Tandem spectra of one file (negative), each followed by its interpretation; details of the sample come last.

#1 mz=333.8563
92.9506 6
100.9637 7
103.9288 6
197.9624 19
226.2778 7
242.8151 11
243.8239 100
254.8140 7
Likely inorganic or metal-containing ion. A better scan would help confirm this. It comes off at 1884 s. Collision energy 21.5.

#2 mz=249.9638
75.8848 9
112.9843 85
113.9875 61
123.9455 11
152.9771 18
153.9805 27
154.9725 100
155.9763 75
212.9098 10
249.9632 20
Likely inorganic or metal-containing ion. The spectrum may be mixed. It comes off at 1885 s. Collision energy 21.5.

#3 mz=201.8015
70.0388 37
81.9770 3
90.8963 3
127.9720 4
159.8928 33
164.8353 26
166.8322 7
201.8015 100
Likely inorganic or metal-containing ion. It comes off at 1885 s. Collision energy 21.5.

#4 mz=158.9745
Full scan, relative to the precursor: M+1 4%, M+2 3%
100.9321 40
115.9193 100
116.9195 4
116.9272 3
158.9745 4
Likely inorganic or metal-containing ion. It comes off at 1885 s. Collision energy 21.5.

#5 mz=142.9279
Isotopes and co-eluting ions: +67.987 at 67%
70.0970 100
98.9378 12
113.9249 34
Likely inorganic or metal-containing ion. A better scan would help confirm this. It comes off at 1884 s. Collision energy 21.5.

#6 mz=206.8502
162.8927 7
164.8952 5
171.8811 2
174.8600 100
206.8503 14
Likely inorganic or metal-containing ion. It comes off at 1885 s. Collision energy 21.5.

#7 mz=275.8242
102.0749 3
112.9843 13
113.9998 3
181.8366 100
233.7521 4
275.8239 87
Likely inorganic or metal-containing ion. It comes off at 1885 s. Collision energy 21.5.

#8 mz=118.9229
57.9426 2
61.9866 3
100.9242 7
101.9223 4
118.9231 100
Likely inorganic or metal-containing ion. The spectrum may be mixed. It comes off at 1884 s. Collision energy 21.5.

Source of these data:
Source: Solanum lycopersicum
MS platform: Thermo Q Exactive Plus Orbitrap
Method: C30 reversed phase, negative mode
Treatment: hypoxia (48 h waterlogging)
Material: roots
Extract: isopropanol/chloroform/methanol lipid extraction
Strain: Moneymaker
Run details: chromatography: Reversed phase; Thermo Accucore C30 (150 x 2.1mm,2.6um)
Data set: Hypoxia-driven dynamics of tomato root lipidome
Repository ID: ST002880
